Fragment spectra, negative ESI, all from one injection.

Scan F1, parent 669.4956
255.2331 / 999 <C16H31O2->
297.2440 / 185 <C18H33O3->
269.2491 / 137 <C17H33O2->
61.9884 / 102
251.2023 / 87 <C16H27O2->
71.0138 / 71 <C3H3O2->
59.0139 / 65 <C2H3O2->
113.0241 / 61 <C5H5O3->
277.2171 / 56 <C18H29O2->
327.2544 / 55 <C19H35O4->
161.0453 / 50 <C6H9O5->
75.0086 / 44 <C2H3O3->
309.2441 / 40 <C19H33O3->
101.0245 / 35
Best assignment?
Tentative composition C38H69O9-. Energy setting: 27.5.

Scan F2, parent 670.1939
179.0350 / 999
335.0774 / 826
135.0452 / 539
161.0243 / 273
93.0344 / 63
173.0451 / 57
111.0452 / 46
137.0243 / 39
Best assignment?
Ranked ion formulas (unconfirmed): C36H32NO12- (score 0.73, explains 91%). Top candidate: [M-H]- of C36H33NO12. Under C36H32NO12-: main product ions: 335.0774 C16H15O8-, 179.0350 C9H7O4-, 173.0451 C7H9O5-, 161.0243 C9H5O3-, 135.0452 C8H7O2-, 111.0452 C6H7O2-, 93.0344 C6H5O-. Energy setting: 27.5.

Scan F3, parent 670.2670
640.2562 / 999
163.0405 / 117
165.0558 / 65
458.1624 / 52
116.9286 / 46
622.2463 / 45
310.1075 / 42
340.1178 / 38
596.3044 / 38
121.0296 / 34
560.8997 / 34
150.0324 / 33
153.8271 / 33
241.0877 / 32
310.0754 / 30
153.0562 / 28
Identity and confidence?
Ranked ion formulas (unconfirmed): C26H44N3O17- (score 0.56, explains 81%); C38H40NO10- (score 0.22, explains 77%). Under C26H44N3O17-: assigned ions: 640.2562 C25H42N3O16-, 622.2463 C25H40N3O15-, 458.1624 C15H28N3O13-, 310.1075 C18H16NO4-, 165.0558 C9H9O3-, 163.0405 C9H7O3-. Losses from the precursor: CH2O to 640.2562. Energy setting: 27.5.

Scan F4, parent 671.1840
315.0724 / 999 <C13H15O9->
152.0115 / 464 <C7H4O4-•>
153.0193 / 361 <C7H5O4->
191.0561 / 244 <C7H11O6->
108.0215 / 239 <C6H4O2-•>
109.0293 / 165 <C6H5O2->
116.9284 / 43
What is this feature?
Tentative composition C29H35O18-. Energy setting: 27.5.

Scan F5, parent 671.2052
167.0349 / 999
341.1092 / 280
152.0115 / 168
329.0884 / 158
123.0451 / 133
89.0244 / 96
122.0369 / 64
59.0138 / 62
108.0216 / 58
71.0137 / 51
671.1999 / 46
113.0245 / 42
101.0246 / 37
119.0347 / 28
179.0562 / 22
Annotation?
Ranked ion formulas (unconfirmed): C26H39O20- (score 0.77, explains 100%). Under C26H39O20-: fragment formulas: 341.1092 C12H21O11-, 329.0884 C14H17O9-, 167.0349 C8H7O4-, 123.0451 C7H7O2-, 113.0245 C5H5O3-, 89.0244 C3H5O3-, 71.0137 C3H3O2-, 59.0138 C2H3O2-. Energy setting: 27.5.

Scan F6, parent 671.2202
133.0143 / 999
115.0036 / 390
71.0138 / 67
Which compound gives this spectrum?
Ranked ion formulas (unconfirmed): C30H39O17- (score 0.87, explains 96%); C41H36O7P- (score 0.10, explains 96%). Top candidate: [M-H]- of C30H40O17. Under C30H39O17-: fragments: 133.0143 C4H5O5-, 115.0036 C4H3O4-, 71.0138 C3H3O2-. Energy setting: 27.5.

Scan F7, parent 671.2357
165.0556 / 999 <C9H9O3->
371.1499 / 720 <C21H23O6->
341.1032 / 644 <C19H17O6->
150.0322 / 632 <C8H6O3-•>
195.0663 / 518 <C10H11O4->
519.2017 / 380 <C30H31O8- loss of C4H8O6>
149.0244 / 263 <C8H5O3->
356.1264 / 248 <C20H20O6-•>
59.0137 / 91 <C2H3O2->
180.0426 / 83
579.2271 / 81
164.0479 / 80
567.2229 / 58 <C31H35O10- loss of C3H4O4>
325.1069 / 55
326.1154 / 32
160.0170 / 25
121.0290 / 20
285.1138 / 20
What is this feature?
Tentative composition C34H39O14-. Energy setting: 27.5.

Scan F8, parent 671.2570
59.0138 / 999 <C2H3O2->
439.1617 / 951 <C21H27O10->
267.0876 / 890 <C13H15O6->
175.0401 / 728 <C10H7O3->
149.0608 / 467 <C9H9O2->
513.2000 / 361 <C24H33O12- loss of C7H10O4>
134.0376 / 268 <C8H6O2-•>
193.0514 / 250 <C10H9O4->
179.0351 / 221 <C9H7O4->
509.3138 / 206
89.0243 / 179 <C3H5O3->
508.3011 / 156
101.0244 / 154 <C4H5O3->
194.0589 / 148 <C10H10O4-•>
71.0138 / 131 <C3H3O2->
179.1077 / 92 <C11H15O2->
463.3097 / 90
160.0164 / 88
Best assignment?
Tentative composition C31H43O16-. Energy setting: 27.5.

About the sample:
Organism listed for the study: Coptis chinensis
MS platform: Q Exactive
Project: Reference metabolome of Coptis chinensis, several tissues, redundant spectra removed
